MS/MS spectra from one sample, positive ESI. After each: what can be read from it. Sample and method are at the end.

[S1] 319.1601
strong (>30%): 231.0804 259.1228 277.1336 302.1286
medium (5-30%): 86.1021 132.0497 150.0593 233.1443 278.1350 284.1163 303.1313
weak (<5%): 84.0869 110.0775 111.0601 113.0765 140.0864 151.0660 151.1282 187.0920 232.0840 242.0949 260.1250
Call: Likely metal adduct ion. Confidence 0.55. Retention 179 s.

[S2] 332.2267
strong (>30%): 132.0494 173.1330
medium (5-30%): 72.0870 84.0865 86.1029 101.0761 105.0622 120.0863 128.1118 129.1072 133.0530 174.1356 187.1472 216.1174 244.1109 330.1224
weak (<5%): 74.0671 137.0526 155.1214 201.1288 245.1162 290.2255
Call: Candidate ion formulas, none certain: C17H34NO3S+ 0.20. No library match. Retention 183 s.

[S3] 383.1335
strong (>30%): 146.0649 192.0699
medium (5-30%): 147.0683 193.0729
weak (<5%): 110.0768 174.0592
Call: Tentative composition C14H27N2O6S2+. Class: Carboxylic acids and derivatives. Confidence 0.71. Retention 191 s.
Peak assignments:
- 146.0649 C6H12NOS+
- 174.0592 C7H12NO2S+
- 192.0699 C7H14NO3S+ loss of C7H13NO3S

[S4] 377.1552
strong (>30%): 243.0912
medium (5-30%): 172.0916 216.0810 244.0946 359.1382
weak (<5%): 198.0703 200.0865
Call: Candidate ion formulas, none certain: C19H25N2O4S+ 0.37. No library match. Retention 194 s.

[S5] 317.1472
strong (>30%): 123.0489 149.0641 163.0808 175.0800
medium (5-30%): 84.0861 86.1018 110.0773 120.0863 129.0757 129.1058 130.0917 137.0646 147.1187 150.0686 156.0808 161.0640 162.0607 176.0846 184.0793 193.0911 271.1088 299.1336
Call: Tentative composition C15H22N2NaO4+. This ion alone may not settle the call. Retention 196 s.

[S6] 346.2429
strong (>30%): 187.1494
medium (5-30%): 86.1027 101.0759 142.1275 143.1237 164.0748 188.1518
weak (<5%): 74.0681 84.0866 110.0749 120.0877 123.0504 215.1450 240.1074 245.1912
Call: Tentative composition C21H32NO3+. This scan alone may not settle the call. Confidence 0.59. Retention 202 s.
Peak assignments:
- 187.1494 C14H19+ loss of C7H13NO3

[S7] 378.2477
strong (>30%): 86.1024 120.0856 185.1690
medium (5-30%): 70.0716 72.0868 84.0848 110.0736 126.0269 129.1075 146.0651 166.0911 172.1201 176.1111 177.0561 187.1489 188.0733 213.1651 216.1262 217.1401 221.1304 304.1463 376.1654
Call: Formula: undetermined. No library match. Retention 224 s.

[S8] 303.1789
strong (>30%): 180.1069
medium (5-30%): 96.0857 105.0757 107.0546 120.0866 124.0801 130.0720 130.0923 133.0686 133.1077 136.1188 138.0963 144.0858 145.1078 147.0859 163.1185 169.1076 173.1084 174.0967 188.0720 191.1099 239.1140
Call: Fragments with one fitting formula: 145.1078 C5H13N4O+. Formula: undetermined. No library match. Retention 230 s.

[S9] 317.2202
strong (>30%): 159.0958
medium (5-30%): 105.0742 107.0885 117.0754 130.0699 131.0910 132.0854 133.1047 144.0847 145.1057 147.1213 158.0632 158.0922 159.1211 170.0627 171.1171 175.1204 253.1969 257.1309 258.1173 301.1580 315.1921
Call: Tentative composition C14H29N4O4+. The call may need more than this one scan. Much of the strong signal is not assigned to this ion. Retention 239 s.

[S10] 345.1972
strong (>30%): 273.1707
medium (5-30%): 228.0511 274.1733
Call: Candidate ion formulas, none certain: C15H29N4O3S+ 0.11. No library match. Retention 245 s.

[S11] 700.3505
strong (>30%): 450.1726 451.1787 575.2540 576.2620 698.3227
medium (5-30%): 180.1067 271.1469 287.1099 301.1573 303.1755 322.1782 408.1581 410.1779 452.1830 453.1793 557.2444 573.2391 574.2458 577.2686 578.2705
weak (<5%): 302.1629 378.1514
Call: Candidate ion formulas, none certain: C34H55NO12P+ 0.09. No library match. Retention 261 s.

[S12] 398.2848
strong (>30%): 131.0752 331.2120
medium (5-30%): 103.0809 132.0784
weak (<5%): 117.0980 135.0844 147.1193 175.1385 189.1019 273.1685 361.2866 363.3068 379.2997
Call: Candidate ion formulas, none certain: C21H40N3O2S+ 0.10. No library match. Retention 271 s.

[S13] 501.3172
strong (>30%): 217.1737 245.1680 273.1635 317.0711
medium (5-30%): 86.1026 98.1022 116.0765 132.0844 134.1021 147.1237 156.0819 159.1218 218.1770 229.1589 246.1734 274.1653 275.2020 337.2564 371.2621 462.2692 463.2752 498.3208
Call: Fragments with one fitting formula: 156.0819 C11H10N+, 147.1237 C5H15N4O+. Candidate ion formulas, none certain: C29H45N2O3S+ 0.08. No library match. Retention 281 s.

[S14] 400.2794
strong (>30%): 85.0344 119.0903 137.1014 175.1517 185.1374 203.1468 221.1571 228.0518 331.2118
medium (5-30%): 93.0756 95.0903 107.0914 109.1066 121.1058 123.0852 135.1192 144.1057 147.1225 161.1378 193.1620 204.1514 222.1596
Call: Formula: undetermined. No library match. Retention 284 s.

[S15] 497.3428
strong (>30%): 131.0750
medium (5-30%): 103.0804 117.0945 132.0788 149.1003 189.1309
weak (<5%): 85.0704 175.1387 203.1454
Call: Candidate ion formulas, none certain: C27H49N2O4S+ 0.14. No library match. Retention 313 s.

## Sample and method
Organism or sample type: Mus musculus
MS platform: impact
This injection: extract: 50% methanol; material: feces; infection phase: post; latitude and longitude as deposited: 32.84 N, 117.26 W; treatment: Trypanosoma cruzi infection (CL+Luc); health: Chagas disease (infected); time: day 24 post-infection; method: LC-MS C18 positive ESI, maXis Impact
